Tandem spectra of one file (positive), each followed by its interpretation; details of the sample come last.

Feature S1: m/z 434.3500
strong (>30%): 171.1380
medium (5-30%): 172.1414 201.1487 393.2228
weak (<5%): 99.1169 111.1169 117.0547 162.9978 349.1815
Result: Tentative formulas, best first: C23H48NO6+ (66% of fragment height). Elutes at 11.4 min.

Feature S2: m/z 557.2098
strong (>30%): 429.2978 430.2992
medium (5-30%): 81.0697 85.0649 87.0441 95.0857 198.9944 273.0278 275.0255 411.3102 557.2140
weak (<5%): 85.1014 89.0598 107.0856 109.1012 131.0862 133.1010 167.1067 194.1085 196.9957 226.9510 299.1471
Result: Small ions: 95.0857 C7H11+, 87.0441 C4H7O2+, 81.0697 C6H9+. Elutes at 11.4 min.

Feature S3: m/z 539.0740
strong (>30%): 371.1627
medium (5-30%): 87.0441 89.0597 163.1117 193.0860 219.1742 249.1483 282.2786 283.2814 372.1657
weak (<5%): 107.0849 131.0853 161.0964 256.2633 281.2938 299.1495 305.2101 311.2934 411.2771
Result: Small ions: 89.0597 C4H9O2+, 87.0441 C4H7O2+. Elutes at 11.5 min.

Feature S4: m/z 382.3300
strong (>30%): 87.0442 [C4H7O2+] 118.0862 [C5H12NO2+] 224.1071 347.2562 350.2481
medium (5-30%): 81.0703 [C6H9+] 83.0859 [C6H11+] 95.0857 [C7H11+] 109.1015 [C8H13+] 121.1013 [C9H13+] 135.1171 [C10H15+] 149.1332 [C11H17+] 225.1119 265.2531 [C18H33O+] 324.2903 [C20H38NO2+ loss of C3H6O] 351.2519
weak (<5%): 85.1014 [C6H13+] 101.0599 [C5H9O2+] 111.1168 [C8H15+] 119.0902 325.2933 347.2955 [C23H39O2+ loss of H2O + NH3]
Result: Ion C23H44NO3+, likely [M+H]+ of C23H43NO3; structure open. (p = 0.84). Elutes at 11.5 min.

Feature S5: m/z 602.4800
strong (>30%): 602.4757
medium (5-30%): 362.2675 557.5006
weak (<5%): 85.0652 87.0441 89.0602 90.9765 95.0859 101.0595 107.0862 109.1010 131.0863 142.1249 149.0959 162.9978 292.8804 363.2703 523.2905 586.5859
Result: Small ions: 131.0863 C10H11+, 109.1010 C8H13+, 107.0862 C8H11+, 95.0859 C7H11+, 89.0602 C4H9O2+, 87.0441 C4H7O2+, 85.0652 C5H9O+. Elutes at 11.5 min.

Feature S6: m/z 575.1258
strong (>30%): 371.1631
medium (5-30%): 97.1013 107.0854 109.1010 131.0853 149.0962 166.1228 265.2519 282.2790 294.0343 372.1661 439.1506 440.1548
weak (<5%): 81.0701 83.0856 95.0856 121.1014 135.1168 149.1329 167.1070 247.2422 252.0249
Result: Small ions: 131.0853 C10H11+, 109.1010 C8H13+, 107.0854 C8H11+, 97.1013 C7H13+. Elutes at 11.5 min.

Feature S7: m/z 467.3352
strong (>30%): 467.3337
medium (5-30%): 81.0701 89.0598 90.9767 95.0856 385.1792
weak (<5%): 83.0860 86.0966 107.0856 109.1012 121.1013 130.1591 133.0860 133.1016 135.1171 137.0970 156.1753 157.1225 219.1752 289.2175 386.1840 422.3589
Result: Small ions: 156.1753 C10H22N+, 137.0970 C9H13O+, 135.1171 C10H15+, 133.1016 C10H13+, 130.1591 C8H20N+, 121.1013 C9H13+, 109.1012 C8H13+, 107.0856 C8H11+, 95.0856 C7H11+, 89.0598 C4H9O2+, 86.0966 C5H12N+, 83.0860 C6H11+, 81.0701 C6H9+. Elutes at 11.5 min.

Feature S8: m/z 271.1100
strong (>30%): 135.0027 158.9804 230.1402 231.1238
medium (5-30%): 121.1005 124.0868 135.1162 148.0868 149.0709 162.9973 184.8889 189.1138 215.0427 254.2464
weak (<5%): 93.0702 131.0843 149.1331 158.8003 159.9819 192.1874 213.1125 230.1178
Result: Small ions: 135.1162 C10H15+, 121.1005 C9H13+. Elutes at 11.5 min.

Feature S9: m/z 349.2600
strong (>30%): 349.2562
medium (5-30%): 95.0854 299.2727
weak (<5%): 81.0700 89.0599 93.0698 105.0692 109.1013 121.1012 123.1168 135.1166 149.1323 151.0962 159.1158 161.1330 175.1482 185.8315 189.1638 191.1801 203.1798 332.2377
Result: Small ions: 161.1330 C12H17+, 149.1323 C11H17+, 135.1166 C10H15+, 123.1168 C9H15+, 121.1012 C9H13+, 109.1013 C8H13+, 95.0854 C7H11+, 93.0698 C7H9+, 89.0599 C4H9O2+, 81.0700 C6H9+. Elutes at 11.5 min.

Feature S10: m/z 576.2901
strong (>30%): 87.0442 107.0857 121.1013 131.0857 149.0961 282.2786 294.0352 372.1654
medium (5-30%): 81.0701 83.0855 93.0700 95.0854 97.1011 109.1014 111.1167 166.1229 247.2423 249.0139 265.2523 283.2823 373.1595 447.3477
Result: Small ions: 131.0857 C10H11+, 121.1013 C9H13+, 111.1167 C8H15+, 109.1014 C8H13+, 107.0857 C8H11+, 97.1011 C7H13+, 95.0854 C7H11+, 93.0700 C7H9+, 87.0442 C4H7O2+, 83.0855 C6H11+, 81.0701 C6H9+. Elutes at 11.5 min.

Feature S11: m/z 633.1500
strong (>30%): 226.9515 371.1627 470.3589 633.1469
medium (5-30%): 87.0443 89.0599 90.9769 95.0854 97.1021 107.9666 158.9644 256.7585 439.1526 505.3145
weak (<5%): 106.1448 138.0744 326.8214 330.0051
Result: Small ions: 97.1021 C7H13+, 95.0854 C7H11+, 89.0599 C4H9O2+, 87.0443 C4H7O2+. Elutes at 11.6 min.

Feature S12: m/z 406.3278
strong (>30%): 199.1692 [C12H23O2+] 360.3235 [C22H43NNaO+ loss of CH2O2]
medium (5-30%): 115.0756 [C6H11O2+] 135.0026 141.1272 [C9H17O+] 184.8892 200.1717 241.2164 [C15H29O2+] 361.3270
weak (<5%): 81.0701 [C6H9+] 89.0596 95.0854 97.0650 101.0958 129.9874 142.9384 167.0852 185.8884 242.2199 252.8752 365.2886
Result: Best ion formula, uncertain: C23H45NNaO3+. This scan alone may not settle the call. (p = 0.70). Elutes at 11.6 min.

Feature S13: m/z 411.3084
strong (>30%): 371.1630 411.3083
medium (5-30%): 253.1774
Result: Best ion formula, uncertain: C22H44NaO5+. This ion alone may not settle the call. Elutes at 11.6 min.

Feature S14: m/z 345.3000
strong (>30%): 227.2007 [C14H27O2+]
medium (5-30%): 228.2040
weak (<5%): 89.0599 95.0857 107.9668
Result: [M+H]+ of C20H40O4; a weak lead is 2-(2-butoxyethoxy)ethyl dodecanoate, CCCCCCCCCCCC(=O)OCCOCCOCCCC or something close to it. Likely class: Fatty Acyls. (p = 0.53). Elutes at 11.6 min.
Structure candidates for C20H40O4 [M+H]+, most likely first: 2-(2-butoxyethoxy)ethyl dodecanoate, CCCCCCCCCCCC(=O)OCCOCCOCCCC (53%); other (47%)

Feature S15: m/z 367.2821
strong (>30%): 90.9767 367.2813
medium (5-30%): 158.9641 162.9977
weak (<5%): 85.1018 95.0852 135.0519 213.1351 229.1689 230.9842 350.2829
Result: Composition C20H40NaO4+; not identified further. This ion alone may not settle the call. Elutes at 11.6 min.

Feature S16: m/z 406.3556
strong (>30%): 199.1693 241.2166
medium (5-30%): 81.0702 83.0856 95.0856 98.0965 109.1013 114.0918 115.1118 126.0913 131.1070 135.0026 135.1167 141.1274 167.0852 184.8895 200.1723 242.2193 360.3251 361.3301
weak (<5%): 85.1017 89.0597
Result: Small ions: 135.1167 C10H15+, 114.0918 C6H12NO+, 109.1013 C8H13+, 98.0965 C6H12N+, 95.0856 C7H11+, 83.0856 C6H11+, 81.0702 C6H9+. Elutes at 11.6 min.

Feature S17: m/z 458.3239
strong (>30%): 394.2745 [C26H36NO2+ loss of C2H8O2] 395.2776 426.3005 [C27H40NO3+ loss of CH4O] 427.3030 458.3231 [C28H44NO4+ precursor]
medium (5-30%): 119.0855 [C9H11+] 276.1956 [C17H26NO2+] 366.2449 423.2512
weak (<5%): 81.0701 83.0857 [C6H11+] 90.9763 97.1013 109.1016 111.1170 [C8H15+] 129.9875 151.1119 261.1852 332.2213 362.2469 367.2595 399.2887
Result: Ion C28H44NO4+, likely [M+H]+ of C28H43NO4; structure open. (p = 0.73). Elutes at 11.6 min.

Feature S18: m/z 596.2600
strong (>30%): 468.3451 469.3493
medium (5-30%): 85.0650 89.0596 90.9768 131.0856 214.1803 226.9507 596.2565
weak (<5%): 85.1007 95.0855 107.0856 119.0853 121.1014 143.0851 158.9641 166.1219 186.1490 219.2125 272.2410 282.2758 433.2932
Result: Small ions: 131.0856 C10H11+, 89.0596 C4H9O2+. Elutes at 11.6 min.

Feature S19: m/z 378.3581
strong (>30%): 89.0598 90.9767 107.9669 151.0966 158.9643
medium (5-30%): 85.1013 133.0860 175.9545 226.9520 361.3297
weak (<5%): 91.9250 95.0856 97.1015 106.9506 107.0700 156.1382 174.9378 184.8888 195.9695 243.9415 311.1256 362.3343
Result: Ion C21H48NO4+, likely [M+NH4]+ of C21H44O4; structure open. Some main peaks are unassigned, so the spectrum may be mixed. Elutes at 11.6 min.

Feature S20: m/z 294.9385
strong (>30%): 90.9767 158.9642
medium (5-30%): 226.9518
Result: Reads as inorganic or metal-containing ion. (p = 0.80). Elutes at 11.7 min.

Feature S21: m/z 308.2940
strong (>30%): 81.0701 [C6H9+] 83.0857 [C6H11+] 95.0856 [C7H11+] 97.1012 [C7H13+] 109.1012 [C8H13+] 121.1012 [C9H13+] 123.1169 [C9H15+] 133.1012 [C10H13+] 273.2574 [C20H33+ loss of H2O + NH3] 291.2678 [C20H35O+ loss of NH3] 308.2932 [C20H38NO+ precursor]
medium (5-30%): 93.0700 [C7H9+] 100.0758 [C5H10NO+] 107.0855 [C8H11+] 111.1169 [C8H15+] 119.0856 [C9H11+] 135.1169 [C10H15+] 137.1326 [C10H17+] 147.1170 [C11H15+] 161.1332 [C12H17+] 175.1482 292.2726
Result: Ion C20H38NO+, likely [M+H]+ of C20H37NO; structure open. (p = 0.89). Elutes at 11.7 min.

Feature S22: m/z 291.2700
strong (>30%): 291.2661 [C20H35O+ precursor]
medium (5-30%): 81.0701 [C6H9+] 83.0856 [C6H11+] 95.0855 [C7H11+] 109.1012 [C8H13+] 121.1010 [C9H13+] 123.1170 [C9H15+] 149.1326 [C11H17+] 151.1113 [C10H15O+] 165.1266 [C11H17O+] 179.1429 [C12H19O+] 219.1398
weak (<5%): 279.9463
Result: Best ion formula, uncertain: C20H35O+. This scan alone may not settle the call. (p = 0.73). Elutes at 11.7 min.

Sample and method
Source given for the study: environmental samples
MS platform: Q Exactive
Preparation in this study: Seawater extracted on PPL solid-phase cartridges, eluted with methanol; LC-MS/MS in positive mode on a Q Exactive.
Sample metadata: material: seawater dissolved organic matter; method: positive mode; extract: PPL solid-phase extraction
Data set: Marine DOM Hawaii K-Bay Survey
Keywords: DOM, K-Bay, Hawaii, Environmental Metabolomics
